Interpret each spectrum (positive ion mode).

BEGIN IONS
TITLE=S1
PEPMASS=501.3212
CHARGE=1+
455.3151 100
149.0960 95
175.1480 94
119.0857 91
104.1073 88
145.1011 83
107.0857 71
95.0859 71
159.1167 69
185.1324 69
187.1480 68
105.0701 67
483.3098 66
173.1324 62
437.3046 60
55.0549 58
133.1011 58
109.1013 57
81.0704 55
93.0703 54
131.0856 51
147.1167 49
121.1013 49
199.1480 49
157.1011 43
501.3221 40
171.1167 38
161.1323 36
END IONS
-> Neutral losses: H2O to 483.3098, CH2O2 to 455.3151, CH2O2 + H2O to 437.3046. Small ions: 173.1324 C13H17+, 171.1167 C13H15+, 161.1323 C12H17+, 159.1167 C12H15+, 157.1011 C12H13+, 147.1167 C11H15+, 145.1011 C11H13+, 133.1011 C10H13+, 131.0856 C10H11+, 121.1013 C9H13+, 119.0857 C9H11+, 109.1013 C8H13+, 107.0857 C8H11+, 105.0701 C8H9+, 104.1073 C5H14NO+, 95.0859 C7H11+, 93.0703 C7H9+, 81.0704 C6H9+, 55.0549 C4H7+. Possible markers: 104.1073 (choline). No formula scored well. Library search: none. Elutes at 2.8 min.

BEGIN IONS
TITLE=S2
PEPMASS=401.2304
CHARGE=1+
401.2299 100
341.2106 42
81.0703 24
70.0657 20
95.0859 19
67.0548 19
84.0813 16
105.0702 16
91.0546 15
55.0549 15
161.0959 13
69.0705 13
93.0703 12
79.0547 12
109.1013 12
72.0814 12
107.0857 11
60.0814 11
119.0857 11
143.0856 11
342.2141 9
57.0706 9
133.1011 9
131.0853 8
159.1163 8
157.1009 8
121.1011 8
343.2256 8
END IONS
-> Neutral losses: C2H4O2 to 341.2106. Small ions: 159.1163 C12H15+, 157.1009 C12H13+, 143.0856 C11H11+, 133.1011 C10H13+, 131.0853 C10H11+, 121.1011 C9H13+, 119.0857 C9H11+, 109.1013 C8H13+, 107.0857 C8H11+, 105.0702 C8H9+, 95.0859 C7H11+, 93.0703 C7H9+, 91.0546 C7H7+, 84.0813 C5H10N+, 81.0703 C6H9+, 79.0547 C6H7+, 72.0814 C4H10N+, 70.0657 C4H8N+, 69.0705 C5H9+, 67.0548 C5H7+, 60.0814 C3H10N+, 57.0706 C4H9+, 55.0549 C4H7+. Possible markers: 91.0546 (benzyl or tropylium), 84.0813 (lysine or pipecolate immonium), 70.0657 (proline immonium). No formula scored well. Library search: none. Elutes at 2.7 min.

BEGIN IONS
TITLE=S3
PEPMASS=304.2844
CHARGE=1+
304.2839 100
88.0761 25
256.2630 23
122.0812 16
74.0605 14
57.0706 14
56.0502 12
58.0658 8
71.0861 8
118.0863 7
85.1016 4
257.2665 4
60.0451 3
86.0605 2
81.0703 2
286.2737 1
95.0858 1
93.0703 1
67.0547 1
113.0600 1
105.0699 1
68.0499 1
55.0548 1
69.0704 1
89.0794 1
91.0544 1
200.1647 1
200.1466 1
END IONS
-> Tentatively N,N-bis(2-hydroxyethyl)tridecan-1-amine oxide, CCCCCCCCCCCCC[N+]([O-])(CCO)CCO or a related isomer (C17H37NO3, [M+H]+). Class: Organonitrogen compounds. Confidence 0.55. Elutes at 2.8 min.
Peak assignments: 304.2839 C17H38NO3+ precursor | 286.2737 C17H36NO2+ loss of H2O | 256.2630 C16H34NO+ loss of CH4O2 | 122.0812 C4H12NO3+ loss of C13H26 | 118.0863 C5H12NO2+ loss of C12H26O | 113.0600 C6H9O2+ loss of C11H29NO | 105.0699 C8H9+ loss of C9H29NO3 | 95.0858 C7H11+ | 93.0703 C7H9+ | 88.0761 C4H10NO+ | 86.0605 C4H8NO+ | 85.1016 C6H13+ | 81.0703 C6H9+ | 74.0605 C3H8NO+ | 71.0861 C5H11+ | 69.0704 C5H9+ | 68.0499 C4H6N+ | 67.0547 C5H7+ | 60.0451 C2H6NO+ | 58.0658 C3H8N+ | 57.0706 C4H9+ | 56.0502 C3H6N+ | 55.0548 C4H7+
Structure candidates for C17H37NO3 [M+H]+, most likely first: N,N-bis(2-hydroxyethyl)tridecan-1-amine oxide, CCCCCCCCCCCCC[N+]([O-])(CCO)CCO (55%) | none of these (45%)

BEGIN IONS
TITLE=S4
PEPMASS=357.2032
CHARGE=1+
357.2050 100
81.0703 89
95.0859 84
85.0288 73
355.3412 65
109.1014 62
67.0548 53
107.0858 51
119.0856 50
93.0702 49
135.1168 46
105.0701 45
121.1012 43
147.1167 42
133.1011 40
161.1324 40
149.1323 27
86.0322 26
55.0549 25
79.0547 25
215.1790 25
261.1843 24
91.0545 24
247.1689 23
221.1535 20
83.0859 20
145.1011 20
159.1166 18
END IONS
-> Small ions: 161.1324 C12H17+, 159.1166 C12H15+, 149.1323 C11H17+, 147.1167 C11H15+, 145.1011 C11H13+, 135.1168 C10H15+, 133.1011 C10H13+, 121.1012 C9H13+, 119.0856 C9H11+, 109.1014 C8H13+, 107.0858 C8H11+, 105.0701 C8H9+, 95.0859 C7H11+, 93.0702 C7H9+, 91.0545 C7H7+, 85.0288 C4H5O2+, 83.0859 C6H11+, 81.0703 C6H9+, 79.0547 C6H7+, 67.0548 C5H7+, 55.0549 C4H7+. Possible markers: 91.0545 (benzyl or tropylium). Ranked ion formulas (unconfirmed): C17H29N2O6+, score 0.11. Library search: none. Elutes at 2.8 min.

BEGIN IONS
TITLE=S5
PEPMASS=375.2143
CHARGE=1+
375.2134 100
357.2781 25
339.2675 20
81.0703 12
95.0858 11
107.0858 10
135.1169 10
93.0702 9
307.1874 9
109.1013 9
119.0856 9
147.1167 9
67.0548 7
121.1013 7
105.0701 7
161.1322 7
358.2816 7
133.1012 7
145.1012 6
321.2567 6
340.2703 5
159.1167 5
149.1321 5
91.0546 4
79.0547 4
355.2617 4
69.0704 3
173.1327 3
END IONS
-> Likely formula C20H32O5 ([M+Na]+, ion C20H32NaO5+). A better scan would help confirm this. Confidence 0.86. Elutes at 2.8 min.
Peak assignments: 375.2134 C20H32NaO5+ precursor | 307.1874 C16H28NaO4+ loss of C4H4O | 173.1327 C13H17+ | 161.1322 C12H17+ | 159.1167 C12H15+ | 149.1321 C11H17+ | 147.1167 C11H15+ | 145.1012 C11H13+ | 135.1169 C10H15+ | 133.1012 C10H13+ | 121.1013 C9H13+ | 119.0856 C9H11+ | 109.1013 C8H13+ | 107.0858 C8H11+ | 105.0701 C8H9+ | 95.0858 C7H11+ | 93.0702 C7H9+ | 91.0546 C7H7+ | 81.0703 C6H9+ | 79.0547 C6H7+ | 69.0704 C5H9+ | 67.0548 C5H7+

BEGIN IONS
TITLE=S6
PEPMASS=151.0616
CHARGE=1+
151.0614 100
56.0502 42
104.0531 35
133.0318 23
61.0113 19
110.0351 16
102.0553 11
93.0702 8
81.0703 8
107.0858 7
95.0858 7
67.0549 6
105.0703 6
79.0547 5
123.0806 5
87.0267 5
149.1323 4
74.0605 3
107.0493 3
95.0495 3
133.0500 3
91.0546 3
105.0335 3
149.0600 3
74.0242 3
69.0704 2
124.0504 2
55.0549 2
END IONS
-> The ion is C6H7N4O+. Elutes at 2.8 min.

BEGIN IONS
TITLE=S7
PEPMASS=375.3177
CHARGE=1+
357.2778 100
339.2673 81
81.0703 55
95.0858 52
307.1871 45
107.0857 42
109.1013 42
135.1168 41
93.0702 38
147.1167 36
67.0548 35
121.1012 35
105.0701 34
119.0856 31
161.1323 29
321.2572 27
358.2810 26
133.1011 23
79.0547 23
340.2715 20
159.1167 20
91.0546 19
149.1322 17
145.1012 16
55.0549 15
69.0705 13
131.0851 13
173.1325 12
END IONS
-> Small ions: 173.1325 C13H17+, 161.1323 C12H17+, 159.1167 C12H15+, 149.1322 C11H17+, 147.1167 C11H15+, 145.1012 C11H13+, 135.1168 C10H15+, 133.1011 C10H13+, 131.0851 C10H11+, 121.1012 C9H13+, 119.0856 C9H11+, 109.1013 C8H13+, 107.0857 C8H11+, 105.0701 C8H9+, 95.0858 C7H11+, 93.0702 C7H9+, 91.0546 C7H7+, 81.0703 C6H9+, 79.0547 C6H7+, 69.0705 C5H9+, 67.0548 C5H7+, 55.0549 C4H7+. Possible markers: 91.0546 (benzyl or tropylium). No formula scored well. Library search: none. Elutes at 2.8 min.

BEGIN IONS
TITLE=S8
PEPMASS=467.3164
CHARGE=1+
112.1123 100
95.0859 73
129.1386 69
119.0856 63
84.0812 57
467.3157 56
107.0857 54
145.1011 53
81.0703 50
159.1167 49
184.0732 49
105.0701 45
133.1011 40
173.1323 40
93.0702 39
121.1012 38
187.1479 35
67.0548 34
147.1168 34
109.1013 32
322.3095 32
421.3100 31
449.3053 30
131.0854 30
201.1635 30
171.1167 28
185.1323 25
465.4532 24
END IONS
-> Neutral losses: H2O to 449.3053, CH2O2 to 421.3100. Small ions: 173.1323 C13H17+, 171.1167 C13H15+, 159.1167 C12H15+, 147.1168 C11H15+, 145.1011 C11H13+, 133.1011 C10H13+, 131.0854 C10H11+, 129.1386 C7H17N2+, 121.1012 C9H13+, 119.0856 C9H11+, 112.1123 C7H14N+, 109.1013 C8H13+, 107.0857 C8H11+, 105.0701 C8H9+, 95.0859 C7H11+, 93.0702 C7H9+, 84.0812 C5H10N+, 81.0703 C6H9+, 67.0548 C5H7+. Possible markers: 84.0812 (lysine or pipecolate immonium). No formula scored well. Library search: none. Elutes at 2.7 min.

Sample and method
Organism: Mus musculus
Mass spectrometer: Q Exactive Plus
Material: large intestine tissue
Treatment: none (uninfected)
Health: uninfected
Time: 10 days of treatment
Intestine segment position: A
Dataset: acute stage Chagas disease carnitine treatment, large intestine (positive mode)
